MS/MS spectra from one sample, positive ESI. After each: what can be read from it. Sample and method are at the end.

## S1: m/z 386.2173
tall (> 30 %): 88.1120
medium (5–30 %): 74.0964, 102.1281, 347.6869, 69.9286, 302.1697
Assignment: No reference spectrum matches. No formula scored well. Small ions: 88.1120 C5H14N+, 74.0964 C4H12N+. The spectrum may be mixed. Observed at 29.5 min. CE 30.

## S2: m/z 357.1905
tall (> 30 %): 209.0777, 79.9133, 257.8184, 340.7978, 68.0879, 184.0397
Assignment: Tentative composition C18H29O7+. Another ion of the same compound would help confirm this. Much of the strong signal is not assigned to this ion. The spectrum may be mixed. Observed at 29.9 min. CE 30.

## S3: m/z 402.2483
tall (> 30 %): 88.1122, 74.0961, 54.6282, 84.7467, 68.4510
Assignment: Tentative composition C20H36NO7+. This scan alone may not settle the call. The spectrum may be mixed. Observed at 29.9 min. CE 30.
Peaks: 74.0961 C4H12N+ | 88.1122 C5H14N+

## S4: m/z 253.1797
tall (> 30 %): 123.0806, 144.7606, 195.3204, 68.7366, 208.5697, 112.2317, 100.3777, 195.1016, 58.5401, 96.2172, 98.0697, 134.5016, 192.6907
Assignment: The ion is C15H25O3+. Much of the strong signal is not assigned to this ion. The spectrum may be mixed. Observed at 30.0 min. CE 30.

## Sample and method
Instrument: Thermo Orbitrap ID-X Tribrid
Run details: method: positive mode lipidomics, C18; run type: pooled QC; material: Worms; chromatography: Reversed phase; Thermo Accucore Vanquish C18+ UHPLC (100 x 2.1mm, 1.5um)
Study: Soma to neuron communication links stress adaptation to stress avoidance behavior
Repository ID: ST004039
